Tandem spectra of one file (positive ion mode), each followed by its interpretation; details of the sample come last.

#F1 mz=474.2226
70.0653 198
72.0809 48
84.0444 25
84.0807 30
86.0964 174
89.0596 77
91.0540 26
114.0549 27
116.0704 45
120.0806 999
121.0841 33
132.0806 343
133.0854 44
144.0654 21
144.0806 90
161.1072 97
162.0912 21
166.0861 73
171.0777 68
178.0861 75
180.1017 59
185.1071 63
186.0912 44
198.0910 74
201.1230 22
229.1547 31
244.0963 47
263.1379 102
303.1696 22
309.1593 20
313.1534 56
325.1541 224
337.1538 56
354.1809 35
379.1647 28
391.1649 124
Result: Ion formula probably C24H32N3O7+. Another ion of the same compound would help confirm this. It comes off at 201 s.
Annotated peaks: 70.0653 = C4H8N+ | 72.0809 = C4H10N+ | 86.0964 = C5H12N+ | 116.0704 = C5H10NO2+ | 120.0806 = C8H10N+ | 132.0806 = C9H10N+ | 144.0806 = C10H10N+ | 161.1072 = C10H13N2+ | 166.0861 = C9H12NO2+ | 178.0861 = C10H12NO2+ | 180.1017 = C10H14NO2+ | 185.1071 = C12H13N2+ | 186.0912 = C12H12NO+ | 198.0910 = C13H12NO+ | 244.0963 = C14H14NO3+ | 263.1379 = C14H19N2O3+ | 313.1534 = C18H21N2O3+ | 325.1541 = C19H21N2O3+ | 337.1538 = C20H21N2O3+ | 391.1649 = C23H23N2O4+

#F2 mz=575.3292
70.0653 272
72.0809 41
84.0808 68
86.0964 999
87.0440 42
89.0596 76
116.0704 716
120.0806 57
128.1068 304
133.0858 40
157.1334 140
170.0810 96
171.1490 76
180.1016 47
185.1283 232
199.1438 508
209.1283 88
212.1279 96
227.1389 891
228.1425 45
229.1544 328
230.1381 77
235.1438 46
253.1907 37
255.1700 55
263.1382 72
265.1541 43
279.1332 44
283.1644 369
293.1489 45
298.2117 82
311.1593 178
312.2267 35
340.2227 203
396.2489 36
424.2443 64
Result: Low-mass fragments fit 157.1334 C8H17N2O+, 128.1068 C7H14NO+, 120.0806 C8H10N+, 116.0704 C5H10NO2+, 89.0596 C4H9O2+, 86.0964 C5H12N+, 84.0808 C5H10N+, 70.0653 C4H8N+. Possible markers: 86.0964 (leucine or isoleucine immonium), 70.0653 (proline immonium). Formula: undetermined. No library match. It comes off at 201 s.

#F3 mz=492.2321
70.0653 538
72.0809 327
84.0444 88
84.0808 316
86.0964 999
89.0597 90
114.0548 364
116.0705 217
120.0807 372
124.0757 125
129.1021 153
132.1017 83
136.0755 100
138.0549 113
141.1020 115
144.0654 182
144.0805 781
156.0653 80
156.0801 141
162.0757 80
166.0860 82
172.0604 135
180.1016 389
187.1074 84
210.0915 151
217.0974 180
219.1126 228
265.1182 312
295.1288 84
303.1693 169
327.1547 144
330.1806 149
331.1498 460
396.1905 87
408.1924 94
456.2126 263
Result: C24H34N3O8+; most likely C24H33N3O8 as [M+H]+. No structure assigned. This scan alone may not settle the call. It comes off at 201 s.
Annotated peaks: 70.0653 = C4H8N+ | 72.0809 = C4H10N+ | 84.0444 = C4H6NO+ | 84.0808 = C5H10N+ | 86.0964 = C5H12N+ | 89.0597 = C4H9O2+ | 114.0548 = C5H8NO2+ | 116.0705 = C5H10NO2+ | 120.0807 = C8H10N+ | 124.0757 = C7H10NO+ | 129.1021 = C6H13N2O+ | 132.1017 = C6H14NO2+ | 136.0755 = C8H10NO+ | 138.0549 = C7H8NO2+ | 141.1020 = C7H13N2O+ | 144.0654 = C6H10NO3+ | 144.0805 = C10H10N+ | 156.0653 = C7H10NO3+ | 156.0801 = C11H10N+ | 162.0757 = C6H12NO4+ | 166.0860 = C9H12NO2+ | 172.0604 = C7H10NO4+ | 180.1016 = C10H14NO2+ | 187.1074 = C8H15N2O3+ | 210.0915 = C14H12NO+ | 217.0974 = C12H13N2O2+ | 219.1126 = C12H15N2O2+ | 265.1182 = C13H17N2O4+ | 295.1288 = C14H19N2O5+ | 303.1693 = C17H23N2O3+ | 327.1547 = C15H23N2O6+ | 330.1806 = C18H24N3O3+ | 331.1498 = C14H23N2O7+ | 396.1905 = C22H26N3O4+ | 408.1924 = C23H26N3O4+ | 456.2126 = C24H30N3O6+

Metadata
Organism or sample type: Homo sapiens
Acquired on: Q Exactive
Study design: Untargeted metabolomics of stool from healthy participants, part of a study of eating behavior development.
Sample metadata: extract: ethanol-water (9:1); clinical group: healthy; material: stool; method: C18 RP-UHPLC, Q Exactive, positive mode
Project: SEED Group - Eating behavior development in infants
